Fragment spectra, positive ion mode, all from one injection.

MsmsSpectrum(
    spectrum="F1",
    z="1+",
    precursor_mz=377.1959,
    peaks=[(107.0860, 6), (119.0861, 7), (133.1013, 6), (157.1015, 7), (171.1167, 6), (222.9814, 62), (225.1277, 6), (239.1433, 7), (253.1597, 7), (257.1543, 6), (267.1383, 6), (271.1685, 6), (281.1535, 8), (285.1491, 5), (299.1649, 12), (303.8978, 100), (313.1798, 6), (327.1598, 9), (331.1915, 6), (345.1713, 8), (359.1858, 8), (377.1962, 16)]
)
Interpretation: Likely formula C21H28O6 ([M+H]+, ion C21H29O6+). Some main peaks are unassigned, so the spectrum may be mixed. Retention time: 8.9 min.

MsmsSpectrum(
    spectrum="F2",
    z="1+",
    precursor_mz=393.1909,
    peaks=[(93.0704, 40, "C7H9+"), (95.0496, 39, "C6H7O+"), (95.0858, 37, "C7H11+"), (107.0860, 39, "C8H11+"), (145.1009, 36), (157.1012, 39, "C12H13+"), (199.1117, 43, "C14H15O+"), (209.1330, 37, "C16H17+"), (213.1275, 42, "C15H17O+"), (227.1065, 37, "C15H15O2+"), (241.1223, 44, "C16H17O2+"), (245.1170, 48), (255.1386, 41, "C17H19O2+"), (269.1537, 37, "C18H21O2+"), (273.1490, 38, "C17H21O3+"), (283.1333, 55, "C18H19O3+"), (297.1490, 48, "C19H21O3+"), (301.1440, 40, "C18H21O4+"), (315.1595, 57, "C19H23O4+"), (343.1544, 48, "C20H23O5+"), (375.1783, 47), (393.1941, 100, "C21H29O7+ precursor")]
)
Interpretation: Likely formula C21H28O7 ([M+H]+, ion C21H29O7+). Confidence 0.83. Retention time: 8.3 min.

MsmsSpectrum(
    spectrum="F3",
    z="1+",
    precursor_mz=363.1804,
    peaks=[(105.0704, 38, "C8H9+"), (107.0860, 44, "C8H11+"), (121.1016, 44, "C9H13+"), (133.1013, 44, "C10H13+"), (171.1167, 41, "C13H15+"), (183.1168, 39, "C14H15+"), (197.1322, 40, "C15H17+"), (211.1124, 57, "C15H15O+"), (215.1070, 48, "C14H15O2+"), (225.1277, 47, "C16H17O+"), (229.1225, 51, "C15H17O2+"), (243.1380, 56, "C16H19O2+"), (253.1228, 39, "C17H17O2+"), (285.1490, 65, "C18H21O3+"), (285.1852, 55, "C19H25O2+"), (303.1596, 51, "C18H23O4+"), (313.1433, 39, "C19H21O4+"), (313.1800, 68), (331.1536, 44), (345.1687, 51), (345.2074, 43), (363.1794, 100, "C20H27O6+ precursor")]
)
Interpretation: Likely formula C20H26O6 ([M+H]+, ion C20H27O6+). Confidence 0.83. Retention time: 9.2 min.

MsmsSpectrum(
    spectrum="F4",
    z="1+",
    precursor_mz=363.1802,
    peaks=[(81.0706, 31, "C6H9+"), (95.0860, 30, "C7H11+"), (107.0859, 33, "C8H11+"), (133.1010, 34, "C10H13+"), (145.1015, 30), (157.1014, 38, "C12H13+"), (171.1173, 37, "C13H15+"), (187.1115, 32, "C13H15O+"), (201.0916, 30, "C13H13O2+"), (225.1282, 38, "C16H17O+"), (243.1383, 37, "C16H19O2+"), (257.1542, 30, "C17H21O2+"), (271.1339, 37, "C17H19O3+"), (285.1492, 49, "C18H21O3+"), (299.1648, 29, "C19H23O3+"), (303.1597, 36, "C18H23O4+"), (313.1438, 33, "C19H21O4+"), (317.1755, 32, "C19H25O4+"), (331.1547, 38, "C19H23O5+"), (345.1750, 37), (345.2047, 44), (363.1805, 100, "C20H27O6+ precursor")]
)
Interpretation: Likely formula C20H26O6 ([M+H]+, ion C20H27O6+). Confidence 0.87. Retention time: 9.0 min.

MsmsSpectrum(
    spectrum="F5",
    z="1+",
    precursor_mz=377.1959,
    peaks=[(81.0706, 34, "C6H9+"), (119.0858, 36, "C9H11+"), (145.1012, 44), (161.0958, 34, "C11H13O+"), (187.1119, 34, "C13H15O+"), (225.1275, 33, "C16H17O+"), (229.1224, 37, "C15H17O2+"), (239.1432, 35, "C17H19O+"), (253.1580, 34), (257.1169, 37), (257.1539, 35, "C17H21O2+"), (271.1677, 38), (281.1541, 36, "C19H21O2+"), (285.1490, 61, "C18H21O3+"), (299.1280, 39, "C18H19O4+"), (299.1649, 75, "C19H23O3+"), (313.1804, 40, "C20H25O3+"), (317.1754, 41, "C19H25O4+"), (327.1600, 51, "C20H23O4+"), (345.1711, 51, "C20H25O5+"), (359.1861, 68, "C21H27O5+"), (377.1964, 100, "C21H29O6+ precursor")]
)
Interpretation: Likely formula C21H28O6 ([M+H]+, ion C21H29O6+). Likely class: Prenol lipids. Confidence 0.86. Retention time: 8.2 min.

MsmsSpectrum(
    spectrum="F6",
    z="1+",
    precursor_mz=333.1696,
    peaks=[(95.0497, 58, "C6H7O+"), (107.0860, 26, "C8H11+"), (109.0655, 26, "C7H9O+"), (119.0858, 33, "C9H11+"), (121.1019, 26, "C9H13+"), (145.1015, 30), (157.1013, 34, "C12H13+"), (171.1168, 41, "C13H15+"), (173.1327, 25, "C13H17+"), (185.1324, 35, "C14H17+"), (213.1274, 35, "C15H17O+"), (241.1220, 29), (255.1385, 47, "C17H19O2+"), (273.1492, 39, "C17H21O3+"), (287.1646, 26, "C18H23O3+"), (287.2015, 26), (297.1855, 30), (298.1881, 100), (301.1443, 32, "C18H21O4+"), (315.1594, 33, "C19H23O4+"), (315.1960, 44), (333.1699, 73, "C19H25O5+ precursor")]
)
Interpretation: Composition C19H25O5+; not identified further. Confidence 1.00. Retention time: 9.1 min.

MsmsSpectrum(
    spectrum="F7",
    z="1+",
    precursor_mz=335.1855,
    peaks=[(107.0859, 17, "C8H11+"), (133.1012, 17, "C10H13+"), (145.1013, 17), (171.1165, 18, "C13H15+"), (175.1123, 17, "C12H15O+"), (187.1124, 17, "C13H15O+"), (215.1432, 17, "C15H19O+"), (229.1219, 17), (235.0902, 85), (243.1380, 21, "C16H19O2+"), (257.1541, 25, "C17H21O2+"), (262.0898, 58), (275.1217, 100), (275.1644, 17, "C17H23O3+"), (279.0797, 23), (286.0898, 43), (289.1802, 18, "C18H25O3+"), (303.1230, 19), (303.1595, 27, "C18H23O4+"), (317.1331, 80), (317.1753, 22, "C19H25O4+"), (335.1834, 31, "C19H27O5+ precursor")]
)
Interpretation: Ion formula probably C19H27O5+. Confidence 0.75. Retention time: 9.2 min.

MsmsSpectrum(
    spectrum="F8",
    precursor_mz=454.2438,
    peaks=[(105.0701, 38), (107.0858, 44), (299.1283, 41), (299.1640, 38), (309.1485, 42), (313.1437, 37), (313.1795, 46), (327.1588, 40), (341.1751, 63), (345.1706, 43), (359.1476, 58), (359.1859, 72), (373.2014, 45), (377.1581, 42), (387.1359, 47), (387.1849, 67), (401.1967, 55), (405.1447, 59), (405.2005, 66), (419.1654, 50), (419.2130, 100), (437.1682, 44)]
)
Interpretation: Likely formula C23H32O8 ([M+NH4]+, ion C23H36NO8+). Retention time: 8.1 min.

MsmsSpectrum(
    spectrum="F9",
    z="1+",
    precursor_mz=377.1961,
    peaks=[(81.0706, 80, "C6H9+"), (133.1014, 37, "C10H13+"), (173.0959, 36), (187.1116, 38, "C13H15O+"), (197.1323, 39, "C15H17+"), (211.1126, 39, "C15H15O+"), (211.1492, 37, "C16H19+"), (243.1382, 60, "C16H19O2+"), (253.1234, 37), (257.1530, 40), (271.1666, 39), (281.1541, 38, "C19H21O2+"), (285.1492, 45, "C18H21O3+"), (299.1283, 41, "C18H19O4+"), (299.1649, 69, "C19H23O3+"), (313.1804, 38, "C20H25O3+"), (327.1600, 61, "C20H23O4+"), (331.1907, 39, "C20H27O4+"), (341.1752, 37, "C21H25O4+"), (345.1711, 50, "C20H25O5+"), (359.1862, 77, "C21H27O5+"), (377.1966, 100, "C21H29O6+ precursor")]
)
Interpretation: Likely formula C21H28O6 ([M+H]+, ion C21H29O6+). Confidence 0.86. Retention time: 8.1 min.

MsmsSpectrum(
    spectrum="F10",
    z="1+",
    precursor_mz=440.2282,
    peaks=[(95.0862, 32, "C7H11+"), (119.0861, 34, "C9H11+"), (135.0806, 34, "C9H11O+"), (187.1124, 31, "C13H15O+"), (225.1281, 34, "C16H17O+"), (253.1228, 31), (271.1330, 37), (285.1493, 44), (299.1282, 33), (299.1649, 41, "C19H23O3+"), (303.1592, 31, "C18H23O4+"), (313.1442, 49, "C19H21O4+"), (327.1586, 45), (331.1544, 45, "C19H23O5+"), (345.1701, 69, "C20H25O5+"), (359.1482, 38), (363.1815, 37, "C20H27O6+"), (373.1626, 49), (391.1748, 100), (405.1865, 73), (422.2542, 57), (423.2028, 48, "C22H31O8+")]
)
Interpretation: Likely formula C22H30O8 ([M+NH4]+, ion C22H34NO8+). Confidence 0.95. Retention time: 8.9 min.

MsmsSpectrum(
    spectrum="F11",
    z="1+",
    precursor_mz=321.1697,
    peaks=[(107.0860, 43, "C8H11+"), (119.0859, 48, "C9H11+"), (133.1015, 50, "C10H13+"), (145.1013, 48), (159.1170, 47, "C12H15+"), (171.1171, 51, "C13H15+"), (173.0960, 43), (173.1326, 45, "C13H17+"), (201.1272, 67, "C14H17O+"), (215.1077, 45, "C14H15O2+"), (215.1431, 48, "C15H19O+"), (229.1228, 53, "C15H17O2+"), (243.1015, 44, "C15H15O3+"), (243.1382, 77, "C16H19O2+"), (257.1537, 59, "C17H21O2+"), (261.1127, 50, "C15H17O4+"), (261.1490, 74, "C16H21O3+"), (275.1644, 66, "C17H23O3+"), (289.1438, 56, "C17H21O4+"), (303.1595, 89, "C18H23O4+"), (303.1983, 88), (321.1703, 100, "C18H25O5+ precursor")]
)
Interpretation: Likely formula C18H24O5 ([M+H]+, ion C18H25O5+). Confidence 0.87. Retention time: 8.3 min.

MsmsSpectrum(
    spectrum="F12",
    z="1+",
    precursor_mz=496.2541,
    peaks=[(81.0706, 67, "C6H9+"), (95.0860, 58, "C7H11+"), (105.0703, 58, "C8H9+"), (107.0859, 100, "C8H11+"), (109.0650, 75, "C7H9O+"), (119.0859, 89, "C9H11+"), (121.1017, 58, "C9H13+"), (123.0809, 67, "C8H11O+"), (133.1013, 74, "C10H13+"), (135.0807, 63, "C9H11O+"), (145.1014, 73), (147.0809, 68, "C10H11O+"), (159.1169, 77, "C12H15+"), (161.0966, 56, "C11H13O+"), (176.1430, 73), (189.0916, 68, "C12H13O2+"), (281.1537, 62), (369.1715, 74, "C22H25O5+"), (401.1990, 92), (429.1942, 95), (443.2028, 63), (447.2096, 64)]
)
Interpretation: Ion formula probably C25H38NO9+. Confidence 0.71. Retention time: 8.2 min.

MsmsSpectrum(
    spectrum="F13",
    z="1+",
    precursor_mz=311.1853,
    peaks=[(111.0442, 5, "C6H7O2+"), (153.0545, 10, "C8H9O3+"), (181.0493, 4, "C9H9O4+"), (181.1221, 3), (191.1064, 5, "C12H15O2+"), (209.1170, 100, "C12H17O3+"), (237.1118, 69), (255.1223, 12), (293.1743, 5), (311.1854, 4, "C17H27O5+ precursor")]
)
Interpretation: Likely formula C17H26O5 ([M+H]+, ion C17H27O5+). A better scan would help confirm this. Confidence 0.82. Retention time: 9.2 min.

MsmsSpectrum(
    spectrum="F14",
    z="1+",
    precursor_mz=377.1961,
    peaks=[(107.0857, 32, "C8H11+"), (109.0652, 30, "C7H9O+"), (133.1013, 40, "C10H13+"), (135.0805, 31, "C9H11O+"), (157.1011, 33, "C12H13+"), (171.1169, 37, "C13H15+"), (211.1472, 31), (229.1228, 31, "C15H17O2+"), (239.1078, 33), (243.1391, 30, "C16H19O2+"), (257.1533, 32), (271.1696, 40, "C18H23O2+"), (281.1541, 34, "C19H21O2+"), (285.1494, 46, "C18H21O3+"), (299.1644, 83, "C19H23O3+"), (313.1798, 32, "C20H25O3+"), (317.1755, 38, "C19H25O4+"), (327.1600, 53, "C20H23O4+"), (331.1909, 31, "C20H27O4+"), (345.1699, 47, "C20H25O5+"), (359.1848, 50), (377.1967, 100, "C21H29O6+ precursor")]
)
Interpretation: Likely formula C21H28O6 ([M+H]+, ion C21H29O6+). Likely class: Prenol lipids. Confidence 0.87. Retention time: 8.8 min.

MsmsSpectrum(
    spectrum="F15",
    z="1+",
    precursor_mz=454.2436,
    peaks=[(107.0858, 53, "C8H11+"), (119.0860, 45, "C9H11+"), (145.1012, 42), (229.1223, 46, "C15H17O2+"), (271.1336, 44), (299.1642, 50), (313.1804, 41, "C20H25O3+"), (327.1226, 41), (327.1595, 49, "C20H23O4+"), (341.1758, 69, "C21H25O4+"), (345.1360, 42), (345.1703, 42, "C20H25O5+"), (359.1486, 47), (359.1867, 75, "C21H27O5+"), (373.2020, 42, "C22H29O5+"), (387.1839, 90), (401.1963, 45, "C23H29O6+"), (405.1446, 59), (405.1990, 64), (419.1649, 45), (419.2119, 100), (437.2301, 46)]
)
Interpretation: Composition C23H36NO8+; not identified further. Likely class: Prenol lipids. Confidence 1.00. Retention time: 8.3 min.

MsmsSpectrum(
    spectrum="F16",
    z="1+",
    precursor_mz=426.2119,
    peaks=[(101.0602, 59, "C5H9O2+"), (112.1124, 46), (229.1225, 38, "C15H17O2+"), (243.1376, 40), (253.1230, 37), (257.1172, 40), (271.1334, 48), (285.1485, 55, "C18H21O3+"), (299.1279, 63, "C18H19O4+"), (303.1591, 38, "C18H23O4+"), (313.1435, 60, "C19H21O4+"), (317.1385, 55, "C18H21O5+"), (331.1540, 99, "C19H23O5+"), (345.1699, 41, "C20H25O5+"), (349.1645, 58, "C19H25O6+"), (359.1483, 72), (359.1860, 48), (363.1802, 52, "C20H27O6+"), (377.1598, 89, "C20H25O7+"), (391.1721, 100), (391.2225, 39), (409.1845, 69)]
)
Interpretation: Composition C21H32NO8+; not identified further. Confidence 1.00. Retention time: 8.1 min.

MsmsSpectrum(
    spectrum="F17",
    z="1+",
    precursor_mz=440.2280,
    peaks=[(107.0861, 35, "C8H11+"), (253.1230, 33), (257.1526, 32), (271.1329, 33), (285.1484, 46), (295.1327, 39), (299.1642, 46, "C19H23O3+"), (313.1437, 56, "C19H21O4+"), (317.1758, 34, "C19H25O4+"), (327.1591, 70, "C20H23O4+"), (331.1543, 52, "C19H23O5+"), (345.1699, 83, "C20H25O5+"), (355.1535, 35), (359.1479, 35), (359.1860, 50, "C21H27O5+"), (363.1820, 50, "C20H27O6+"), (373.1649, 76, "C21H25O6+"), (377.1972, 40, "C21H29O6+"), (387.1762, 42), (391.1767, 98, "C21H27O7+"), (405.1906, 100), (423.2075, 56)]
)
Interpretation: Likely formula C22H30O8 ([M+NH4]+, ion C22H34NO8+). Confidence 0.96. Retention time: 8.2 min.

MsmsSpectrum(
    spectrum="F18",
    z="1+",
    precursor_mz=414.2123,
    peaks=[(119.0858, 33, "C9H11+"), (199.1121, 37, "C14H15O+"), (217.1221, 46, "C14H17O2+"), (227.1073, 35, "C15H15O2+"), (241.1222, 45), (245.1171, 39), (259.1332, 66), (273.1485, 36, "C17H21O3+"), (287.1277, 77, "C17H19O4+"), (301.1435, 51, "C18H21O4+"), (305.1382, 52, "C17H21O5+"), (315.1225, 32), (319.1540, 85, "C18H23O5+"), (333.1328, 39), (333.1701, 33, "C19H25O5+"), (337.1643, 48), (347.1487, 83), (351.1806, 39, "C19H27O6+"), (361.2038, 34), (365.1592, 100), (379.1742, 74), (397.1880, 50, "C20H29O8+")]
)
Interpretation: Likely formula C20H28O8 ([M+NH4]+, ion C20H32NO8+). Confidence 0.98. Retention time: 8.2 min.

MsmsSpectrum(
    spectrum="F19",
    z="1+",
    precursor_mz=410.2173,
    peaks=[(107.0861, 28, "C8H11+"), (133.1014, 34, "C10H13+"), (213.1276, 30, "C15H17O+"), (255.1383, 42), (269.1541, 35, "C18H21O2+"), (273.1488, 36, "C17H21O3+"), (283.1335, 35, "C18H19O3+"), (287.1643, 29, "C18H23O3+"), (297.1488, 43, "C19H21O3+"), (301.1436, 48, "C18H21O4+"), (301.2119, 33), (315.1594, 82, "C19H23O4+"), (329.1746, 36), (333.1700, 57, "C19H25O5+"), (343.1539, 62, "C20H23O5+"), (347.1852, 43, "C20H27O5+"), (347.2224, 61), (357.1686, 37), (361.1646, 90, "C20H25O6+"), (375.1798, 100), (375.2186, 58), (393.1910, 88, "C21H29O7+")]
)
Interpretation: Likely formula C21H28O7 ([M+NH4]+, ion C21H32NO7+). Confidence 0.96. Retention time: 8.7 min.

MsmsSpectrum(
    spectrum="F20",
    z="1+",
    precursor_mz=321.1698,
    peaks=[(119.0858, 46, "C9H11+"), (145.1016, 35), (157.1015, 43, "C12H13+"), (159.1169, 40, "C12H15+"), (171.1166, 37, "C13H15+"), (173.0962, 43), (187.1118, 37, "C13H15O+"), (197.1326, 40, "C15H17+"), (201.0906, 43), (215.1075, 36, "C14H15O2+"), (215.1433, 49, "C15H19O+"), (229.1223, 54, "C15H17O2+"), (243.1378, 55), (257.1536, 62, "C17H21O2+"), (261.1113, 38), (261.1486, 51, "C16H21O3+"), (275.1644, 60, "C17H23O3+"), (285.1489, 46, "C18H21O3+"), (302.2108, 58), (302.7130, 76), (303.1594, 97, "C18H23O4+"), (321.1698, 100, "C18H25O5+ precursor")]
)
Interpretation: Likely formula C18H24O5 ([M+H]+, ion C18H25O5+). Confidence 0.87. Retention time: 8.0 min.

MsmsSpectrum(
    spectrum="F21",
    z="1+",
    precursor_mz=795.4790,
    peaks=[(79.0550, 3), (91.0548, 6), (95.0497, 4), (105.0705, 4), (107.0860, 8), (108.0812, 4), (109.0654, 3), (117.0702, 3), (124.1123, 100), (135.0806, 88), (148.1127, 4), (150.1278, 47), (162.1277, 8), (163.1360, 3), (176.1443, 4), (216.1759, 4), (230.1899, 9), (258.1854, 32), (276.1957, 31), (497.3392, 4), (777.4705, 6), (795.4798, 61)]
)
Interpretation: Fragments with one fitting formula: 162.1277 C11H16N+, 150.1278 C10H16N+, 124.1123 C8H14N+, 107.0860 C8H11+, 91.0548 C7H7+. No formula scored well. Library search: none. Retention time: 8.0 min.

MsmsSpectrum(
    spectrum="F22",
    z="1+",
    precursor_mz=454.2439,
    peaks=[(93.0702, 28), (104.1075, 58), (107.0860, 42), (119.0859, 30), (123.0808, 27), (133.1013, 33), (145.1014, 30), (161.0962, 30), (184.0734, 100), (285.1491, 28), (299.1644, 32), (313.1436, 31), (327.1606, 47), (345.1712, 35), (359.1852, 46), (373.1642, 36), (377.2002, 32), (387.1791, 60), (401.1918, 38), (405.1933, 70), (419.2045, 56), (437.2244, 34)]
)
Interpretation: Fragments with one fitting formula: 133.1013 C10H13+, 123.0808 C8H11O+, 119.0859 C9H11+, 107.0860 C8H11+, 104.1075 C5H14NO+, 93.0702 C7H9+. No formula scored well. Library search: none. Retention time: 9.2 min.

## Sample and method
Source given for the study: environmental samples
MS platform: Q Exactive
Study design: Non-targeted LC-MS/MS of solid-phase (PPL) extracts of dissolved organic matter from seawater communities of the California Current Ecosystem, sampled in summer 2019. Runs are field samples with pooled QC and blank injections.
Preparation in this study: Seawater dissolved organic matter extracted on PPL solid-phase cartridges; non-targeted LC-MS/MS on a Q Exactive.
Extract: PPL solid-phase extraction
Setting: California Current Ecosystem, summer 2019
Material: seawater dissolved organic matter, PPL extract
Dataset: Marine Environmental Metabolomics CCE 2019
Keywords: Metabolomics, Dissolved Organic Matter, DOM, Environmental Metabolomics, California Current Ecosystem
